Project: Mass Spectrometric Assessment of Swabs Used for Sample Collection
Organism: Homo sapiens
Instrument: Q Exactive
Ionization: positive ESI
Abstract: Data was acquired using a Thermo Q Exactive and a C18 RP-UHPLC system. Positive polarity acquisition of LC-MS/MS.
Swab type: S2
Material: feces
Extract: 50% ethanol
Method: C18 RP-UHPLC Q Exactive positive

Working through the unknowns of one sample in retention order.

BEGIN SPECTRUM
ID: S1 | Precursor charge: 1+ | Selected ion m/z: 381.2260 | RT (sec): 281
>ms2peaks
69.070(20) C5H9+
81.070(19) C6H9+
91.054(12) C7H7+
93.070(24) C7H9+
95.049(38) C6H7O+
95.086(24) C7H11+
99.044(18) C5H7O2+
107.086(21) C8H11+
109.065(23) C7H9O+
109.101(19) C8H13+
119.086(27) C9H11+
121.101(21) C9H13+
125.096(11) C8H13O+
135.081(17) C9H11O+
163.112(11) C11H15O+
209.118(20) C12H17O3+
267.121(24)
381.230(100) precursor
END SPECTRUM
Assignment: Tentative composition C21H33O6+. This scan alone may not settle the call. (p = 0.60)

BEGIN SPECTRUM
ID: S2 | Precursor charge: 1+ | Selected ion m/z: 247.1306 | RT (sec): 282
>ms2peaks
81.070(7) C6H9+
93.070(5) C7H9+
95.086(5) C7H11+
105.070(5) C8H9+
107.086(2) C8H11+
119.086(3) C9H11+
121.101(3) C9H13+
124.087(19)
131.086(5) C10H11+
133.101(6) C10H13+
145.101(8) C11H13+
149.096(3) C10H13O+ (loss of C3H7NaO2)
159.117(7) C12H15+ (loss of CH5NaO3)
161.096(6) C11H13O+ (loss of C2H7NaO2)
187.112(3) C13H15O+ (loss of H5NaO2)
187.148(4)
229.159(4)
247.131(100) precursor
END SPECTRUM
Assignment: The ion is C13H20NaO3+. This ion alone may not settle the call. (p = 0.90)

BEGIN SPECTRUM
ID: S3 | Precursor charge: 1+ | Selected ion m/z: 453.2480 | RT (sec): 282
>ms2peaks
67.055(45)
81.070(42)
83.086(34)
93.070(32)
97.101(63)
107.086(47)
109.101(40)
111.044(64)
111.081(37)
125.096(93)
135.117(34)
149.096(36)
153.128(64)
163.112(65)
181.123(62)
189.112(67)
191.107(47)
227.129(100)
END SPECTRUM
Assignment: The ion at 227.129 would be the monomer if this is a proton-bound dimer. Ranked ion formulas (unconfirmed): C24H37O8+ (100% of fragment height). Assuming C24H37O8+: peaks explained: 227.129 C12H19O4+, 191.107 C12H15O2+, 189.112 C9H17O4+, 181.123 C11H17O2+, 163.112 C11H15O+, 153.128 C10H17O+, 149.096 C10H13O+, 135.117 C10H15+, 125.096 C8H13O+, 111.081 C7H11O+, 111.044 C6H7O2+, 109.101 C8H13+, 107.086 C8H11+, 97.101 C7H13+, 93.070 C7H9+, 83.086 C6H11+, 81.070 C6H9+, 67.055 C5H7+. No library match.

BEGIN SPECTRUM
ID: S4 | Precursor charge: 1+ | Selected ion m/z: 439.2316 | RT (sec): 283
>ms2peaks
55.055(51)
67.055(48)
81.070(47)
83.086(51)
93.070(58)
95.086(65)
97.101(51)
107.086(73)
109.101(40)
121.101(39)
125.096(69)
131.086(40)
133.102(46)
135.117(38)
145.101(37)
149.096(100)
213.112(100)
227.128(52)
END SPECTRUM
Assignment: Small ions: 149.096 C10H13O+, 145.101 C11H13+, 135.117 C10H15+, 133.102 C10H13+, 131.086 C10H11+, 125.096 C8H13O+, 121.101 C9H13+, 109.101 C8H13+, 107.086 C8H11+, 97.101 C7H13+, 95.086 C7H11+, 93.070 C7H9+, 83.086 C6H11+, 81.070 C6H9+, 67.055 C5H7+, 55.055 C4H7+. Ranked ion formulas (unconfirmed): C23H35O8+ (100% of fragment height). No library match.

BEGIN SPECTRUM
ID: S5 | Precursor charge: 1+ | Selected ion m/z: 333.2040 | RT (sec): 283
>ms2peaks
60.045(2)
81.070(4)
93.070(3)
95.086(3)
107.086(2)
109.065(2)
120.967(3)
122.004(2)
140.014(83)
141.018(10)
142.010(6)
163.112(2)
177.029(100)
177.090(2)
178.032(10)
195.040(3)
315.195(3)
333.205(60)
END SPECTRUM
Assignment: The ion is C18H30NaO4+. This ion alone may not settle the call. Much of the strong signal is not assigned to this ion.

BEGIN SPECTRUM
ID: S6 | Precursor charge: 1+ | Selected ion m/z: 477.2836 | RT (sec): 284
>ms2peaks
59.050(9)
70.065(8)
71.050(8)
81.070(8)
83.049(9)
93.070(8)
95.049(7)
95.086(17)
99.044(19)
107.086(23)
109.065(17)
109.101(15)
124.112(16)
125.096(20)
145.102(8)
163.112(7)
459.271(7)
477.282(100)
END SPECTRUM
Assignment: Small ions: 163.112 C11H15O+, 145.102 C11H13+, 125.096 C8H13O+, 124.112 C8H14N+, 109.101 C8H13+, 109.065 C7H9O+, 107.086 C8H11+, 99.044 C5H7O2+, 95.086 C7H11+, 95.049 C6H7O+, 93.070 C7H9+, 83.049 C5H7O+, 81.070 C6H9+, 71.050 C4H7O+, 70.065 C4H8N+, 59.050 C3H7O+. Formula: undetermined. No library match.

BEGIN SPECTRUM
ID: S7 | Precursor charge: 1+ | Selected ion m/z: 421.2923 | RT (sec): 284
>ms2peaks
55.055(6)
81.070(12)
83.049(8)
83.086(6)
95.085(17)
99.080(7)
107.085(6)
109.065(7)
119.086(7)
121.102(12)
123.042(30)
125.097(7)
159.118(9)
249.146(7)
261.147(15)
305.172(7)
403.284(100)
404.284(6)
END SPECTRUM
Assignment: Ranked ion formulas (unconfirmed): C23H42NaO5+ (96% of fragment height). If right, neutral C23H42O5, [M+Na]+. Assuming C23H42NaO5+: fragment formulas: 403.284 C23H40NaO4+, 305.172 C16H26NaO4+, 261.147 C14H22NaO3+, 249.146 C13H22NaO3+, 159.118 C12H15+, 125.097 C8H13O+, 123.042 C5H8NaO2+, 121.102 C9H13+, 119.086 C9H11+, 109.065 C7H9O+, 107.085 C8H11+, 99.080 C6H11O+, 95.085 C7H11+, 83.086 C6H11+, 83.049 C5H7O+, 81.070 C6H9+, 55.055 C4H7+. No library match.

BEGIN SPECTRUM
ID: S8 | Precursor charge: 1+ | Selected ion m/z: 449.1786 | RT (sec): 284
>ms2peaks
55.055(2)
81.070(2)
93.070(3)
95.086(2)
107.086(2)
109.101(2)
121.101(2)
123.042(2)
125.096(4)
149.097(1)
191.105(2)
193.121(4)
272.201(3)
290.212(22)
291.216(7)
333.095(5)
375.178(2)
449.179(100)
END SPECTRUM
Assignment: Tentative composition C21H30NaO9+. This scan alone may not settle the call.

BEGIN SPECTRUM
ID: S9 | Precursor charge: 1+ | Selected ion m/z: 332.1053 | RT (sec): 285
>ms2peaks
81.070(1)
93.070(1)
95.086(1)
100.022(1)
107.086(1)
120.966(2)
122.004(3)
140.014(82)
141.017(1)
177.029(100) C4H11NaO4P+
178.033(2)
195.040(3)
201.970(2)
233.091(1)
245.002(1)
276.043(2)
332.106(49) precursor
END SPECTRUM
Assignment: Tentative composition C12H24NNaO4PS+. (p = 0.52)

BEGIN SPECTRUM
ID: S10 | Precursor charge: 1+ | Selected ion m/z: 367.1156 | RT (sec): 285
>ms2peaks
67.055(4) C5H7+
71.049(5) C4H7O+
71.086(2) C5H11+
79.054(3) C6H7+
81.070(5) C6H9+
93.070(7) C7H9+
95.086(6) C7H11+
99.044(5) C5H7O2+
107.086(8) C8H11+
119.086(3) C9H11+
127.112(5) C8H15O+
143.071(5) C7H11O3+
152.995(11)
162.980(11)
180.990(50)
229.074(11)
247.086(5)
367.116(100) precursor
END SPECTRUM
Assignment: Tentative composition C19H20NaO6+. This ion alone may not settle the call. (p = 0.63)

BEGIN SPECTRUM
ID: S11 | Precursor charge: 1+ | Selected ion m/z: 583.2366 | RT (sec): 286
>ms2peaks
79.055(17) C6H7+
83.049(19) C5H7O+
93.070(15) C7H9+
95.049(49) C6H7O+
97.065(9) C6H9O+
105.070(17) C8H9+
117.070(37) C9H9+
131.086(10) C10H11+
143.086(100) C11H11+
157.102(15) C12H13+
159.117(18) C12H15+
183.117(16) C14H15+
201.127(38) C14H17O+
283.129(10)
403.172(19)
463.195(27) C22H32NaO9+
523.216(56) C24H36NaO11+ (loss of C2H4O2)
583.236(51) precursor
END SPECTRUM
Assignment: Tentative composition C26H40NaO13+. (p = 0.74)

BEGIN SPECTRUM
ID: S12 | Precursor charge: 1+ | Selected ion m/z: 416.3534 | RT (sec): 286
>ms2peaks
81.070(9) C6H9+
89.060(17)
93.070(5) C7H9+
95.086(9) C7H11+
97.101(6) C7H13+
107.086(6) C8H11+
109.101(6) C8H13+
119.086(5) C9H11+
121.101(5) C9H13+
125.096(5) C8H13O+
161.133(9) C12H17+
167.071(27)
181.050(10)
230.121(9)
233.079(13)
273.223(5) C19H29O+
398.342(5) C27H44NO+ (loss of H2O)
416.353(100) precursor
END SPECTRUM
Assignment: Tentative composition C27H46NO2+. This scan alone may not settle the call. (p = 0.88)

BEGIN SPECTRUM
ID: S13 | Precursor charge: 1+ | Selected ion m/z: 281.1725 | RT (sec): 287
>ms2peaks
57.070(7) C4H9+
67.055(6) C5H7+
71.086(10) C5H11+
81.070(12) C6H9+
85.065(6) C5H9O+
93.070(16) C7H9+
95.086(14) C7H11+
99.081(12) C6H11O+
107.086(7) C8H11+
109.101(7) C8H13+
121.101(5) C9H13+
123.080(6) C8H11O+
137.096(12) C9H13O+
165.090(6)
211.076(7)
263.164(7)
263.202(5)
281.173(100) precursor
END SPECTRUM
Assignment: Likely formula C14H26O4 ([M+Na]+, ion C14H26NaO4+). (p = 0.72).
Structure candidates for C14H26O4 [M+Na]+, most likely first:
- Tetradecanedioic acid, O=C(O)CCCCCCCCCCCCC(=O)O (0.16)
- none of these (0.84)

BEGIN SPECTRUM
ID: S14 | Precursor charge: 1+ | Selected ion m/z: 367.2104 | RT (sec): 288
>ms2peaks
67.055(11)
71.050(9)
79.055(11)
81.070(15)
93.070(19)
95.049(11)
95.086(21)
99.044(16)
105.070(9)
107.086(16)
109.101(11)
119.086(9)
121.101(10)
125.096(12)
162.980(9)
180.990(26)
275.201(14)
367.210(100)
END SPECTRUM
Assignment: Small ions: 125.096 C8H13O+, 121.101 C9H13+, 119.086 C9H11+, 109.101 C8H13+, 107.086 C8H11+, 105.070 C8H9+, 99.044 C5H7O2+, 95.086 C7H11+, 95.049 C6H7O+, 93.070 C7H9+, 81.070 C6H9+, 79.055 C6H7+, 71.050 C4H7O+, 67.055 C5H7+. Ranked ion formulas (unconfirmed): C18H32NaO6+ (92% of fragment height). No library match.

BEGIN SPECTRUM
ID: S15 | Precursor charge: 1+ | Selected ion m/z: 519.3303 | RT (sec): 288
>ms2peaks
71.050(10) C4H7O+
81.070(10) C6H9+
93.070(10) C7H9+
95.049(20) C6H7O+
97.065(11) C6H9O+
99.044(33) C5H7O2+
107.086(23) C8H11+
109.065(21) C7H9O+
109.101(10) C8H13+
117.070(10) C9H9+
121.102(9) C9H13+
123.081(11) C8H11O+
125.096(25) C8H13O+
143.086(11) C11H11+
201.127(10) C14H17O+
319.191(10) C19H27O4+
363.215(9)
519.330(100) precursor
END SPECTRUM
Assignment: Tentative composition C30H47O7+. This scan alone may not settle the call. (p = 0.86).
Structure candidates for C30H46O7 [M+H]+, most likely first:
- Cucurbitacin F, CC(C)(O)C=CC(=O)C(C)(O)C1C(O)CC2(C)C3CC=C4C(CC(O)C(O)C4(C)C)C3(C)C(=O)CC12C (0.13)
- none of these (0.87)

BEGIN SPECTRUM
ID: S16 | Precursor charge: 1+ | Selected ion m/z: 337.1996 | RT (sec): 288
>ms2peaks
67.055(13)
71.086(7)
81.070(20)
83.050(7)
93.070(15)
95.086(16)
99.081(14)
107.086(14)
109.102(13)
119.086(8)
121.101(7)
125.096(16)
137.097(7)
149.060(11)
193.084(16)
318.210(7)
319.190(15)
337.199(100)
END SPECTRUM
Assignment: Precursor loses H2O to 319.190. Small ions: 137.097 C9H13O+, 125.096 C8H13O+, 121.101 C9H13+, 119.086 C9H11+, 109.102 C8H13+, 107.086 C8H11+, 99.081 C6H11O+, 95.086 C7H11+, 93.070 C7H9+, 83.050 C5H7O+, 81.070 C6H9+, 71.086 C5H11+, 67.055 C5H7+. Formula: undetermined. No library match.

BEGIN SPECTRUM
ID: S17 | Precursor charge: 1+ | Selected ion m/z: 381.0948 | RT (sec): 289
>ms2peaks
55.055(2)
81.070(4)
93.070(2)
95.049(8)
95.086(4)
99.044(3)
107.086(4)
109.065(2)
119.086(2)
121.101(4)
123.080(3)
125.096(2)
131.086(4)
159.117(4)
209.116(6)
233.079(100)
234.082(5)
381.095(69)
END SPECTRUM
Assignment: Small ions: 95.049 C6H7O+. Ranked ion formulas (unconfirmed): C16H22KO8+ (94% of fragment height). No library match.

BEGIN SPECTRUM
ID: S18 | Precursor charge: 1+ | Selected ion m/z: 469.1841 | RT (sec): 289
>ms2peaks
55.055(12) C4H7+
81.070(15) C6H9+
83.086(15) C6H11+
95.086(13) C7H11+
97.101(25) C7H13+
105.070(11) C8H9+
107.086(16) C8H11+
109.101(10) C8H13+
111.081(11) C7H11O+
123.042(10) C5H8NaO2+
125.096(32) C8H13O+
133.065(51) C9H9O+
133.101(20) C10H13+
135.080(10) C9H11O+
161.097(16) C11H13O+
189.112(17) C9H17O4+
319.116(14) C15H20NaO6+
469.184(100) precursor
END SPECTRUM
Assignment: Tentative composition C24H30NaO8+. This scan alone may not settle the call. (p = 0.82)

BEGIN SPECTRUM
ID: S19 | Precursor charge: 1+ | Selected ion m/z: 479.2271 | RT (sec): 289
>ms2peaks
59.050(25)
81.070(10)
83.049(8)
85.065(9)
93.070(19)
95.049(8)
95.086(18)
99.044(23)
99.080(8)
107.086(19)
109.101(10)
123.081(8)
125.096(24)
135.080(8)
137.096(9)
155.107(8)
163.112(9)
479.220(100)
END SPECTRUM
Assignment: Ranked ion formulas (unconfirmed): C25H35O9+ (100% of fragment height). If right, neutral C25H34O9, [M+H]+. Assuming C25H35O9+: fragments: 163.112 C11H15O+, 155.107 C9H15O2+, 137.096 C9H13O+, 135.080 C9H11O+, 125.096 C8H13O+, 123.081 C8H11O+, 109.101 C8H13+, 107.086 C8H11+, 99.080 C6H11O+, 99.044 C5H7O2+, 95.086 C7H11+, 95.049 C6H7O+, 93.070 C7H9+, 85.065 C5H9O+, 83.049 C5H7O+, 81.070 C6H9+, 59.050 C3H7O+. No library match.

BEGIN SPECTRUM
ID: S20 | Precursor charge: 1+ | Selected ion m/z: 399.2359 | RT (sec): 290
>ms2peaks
55.055(29) C4H7+
67.055(67) C5H7+
81.070(27) C6H9+
83.086(34) C6H11+
95.086(36) C7H11+
97.101(60) C7H13+
107.086(31) C8H11+
109.065(9) C7H9O+
109.101(100) C8H13+
119.086(17) C9H11+
121.101(10) C9H13+
125.096(66) C8H13O+
135.081(22) C9H11O+
149.060(9) C9H9O2+
155.107(10) C9H15O2+
189.113(47) C9H17O4+
227.128(20) C12H19O4+
399.239(29) precursor
END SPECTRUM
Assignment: Likely formula C21H34O7 ([M+H]+, ion C21H35O7+). This scan alone may not settle the call. (p = 0.73)

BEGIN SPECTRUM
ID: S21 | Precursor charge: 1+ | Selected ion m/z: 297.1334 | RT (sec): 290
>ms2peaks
55.055(11) C4H7+
67.055(15) C5H7+
69.070(12) C5H9+
71.086(12) C5H11+
79.055(9) C6H7+
81.070(21) C6H9+
83.086(8) C6H11+
93.070(15) C7H9+
95.085(21) C7H11+
97.101(10) C7H13+
99.081(11) C6H11O+
107.086(14) C8H11+
109.101(14) C8H13+
121.101(8) C9H13+
125.096(9) C8H13O+
133.065(100) C9H9O+
135.117(10) C10H15+
278.220(9)
END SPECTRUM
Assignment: Likely formula C15H20O6 ([M+H]+, ion C15H21O6+). (p = 0.70)

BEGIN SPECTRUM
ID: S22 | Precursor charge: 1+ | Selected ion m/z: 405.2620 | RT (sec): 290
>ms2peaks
71.086(2) C5H11+
81.070(5) C6H9+
83.049(2) C5H7O+
95.050(2) C6H7O+
97.065(2) C6H9O+
99.080(2) C6H11O+
105.034(4) C7H5O+
107.086(2) C8H11+
109.065(2) C7H9O+
121.101(2) C9H13+
127.075(2) C7H11O2+
145.102(2) C11H13+
149.059(2) C9H9O2+
159.117(2) C12H15+
328.190(2)
374.197(13)
387.252(7) C22H36NaO4+ (loss of H2O)
405.263(100) precursor
END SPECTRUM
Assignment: Tentative composition C22H38NaO5+. This scan alone may not settle the call. (p = 0.77).
Structure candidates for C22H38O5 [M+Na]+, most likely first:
- 15(R)-15-methyl Prostaglandin F2-alpha methyl ester, CCCCCC(C)(O)C=CC1C(O)CC(O)C1CC=CCCCC(=O)OC (0.19)
- none of these (0.81)

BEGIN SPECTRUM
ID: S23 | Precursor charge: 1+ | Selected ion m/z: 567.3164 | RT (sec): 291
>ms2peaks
81.070(11) C6H9+
86.097(7)
89.060(11) C4H9O2+
97.065(10) C6H9O+
107.086(8) C8H11+
121.102(8) C9H13+
123.042(27) C5H8NaO2+
125.097(9) C8H13O+
143.107(7) C8H15O2+
149.097(7) C10H13O+
163.074(7)
207.100(9) C10H16NaO3+
251.126(100) C12H20NaO4+
252.131(7)
265.141(9) C13H22NaO4+
293.138(8) C14H22NaO5+
351.180(8) C19H27O6+
450.293(10)
END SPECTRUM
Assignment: Tentative composition C28H48NaO10+. (p = 0.51)

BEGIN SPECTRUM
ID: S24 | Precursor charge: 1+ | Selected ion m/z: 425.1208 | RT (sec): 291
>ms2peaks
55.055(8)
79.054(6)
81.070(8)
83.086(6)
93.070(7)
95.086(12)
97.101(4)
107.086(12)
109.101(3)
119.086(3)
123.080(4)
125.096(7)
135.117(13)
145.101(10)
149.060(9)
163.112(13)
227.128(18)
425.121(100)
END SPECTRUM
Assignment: Ranked ion formulas (unconfirmed): C16H26O11P+ (100% of fragment height); C21H22NaO8+ (100% of fragment height). Assuming C16H26O11P+: assigned ions: 227.128 C12H19O4+, 163.112 C11H15O+, 149.060 C9H9O2+, 145.101 C11H13+, 135.117 C10H15+, 125.096 C8H13O+, 123.080 C8H11O+, 119.086 C9H11+, 109.101 C8H13+, 107.086 C8H11+, 97.101 C7H13+, 95.086 C7H11+, 93.070 C7H9+, 83.086 C6H11+, 81.070 C6H9+, 79.054 C6H7+, 55.055 C4H7+. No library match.

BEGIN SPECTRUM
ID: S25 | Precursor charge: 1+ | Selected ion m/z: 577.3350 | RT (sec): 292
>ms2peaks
81.070(9) C6H9+
83.050(8) C5H7O+
89.060(8)
93.070(9) C7H9+
95.049(26) C6H7O+
117.070(9) C9H9+
125.097(10) C8H13O+
131.086(8) C10H11+
143.086(21) C11H11+
159.117(12) C12H15+
193.120(11)
201.128(37) C14H17O+
321.170(13) C18H25O5+
335.186(9) C19H27O5+
361.200(12)
461.250(27)
519.296(12) C29H43O8+ (loss of C3H6O)
577.338(100) precursor
END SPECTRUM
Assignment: Tentative composition C32H49O9+. This scan alone may not settle the call. (p = 0.83)
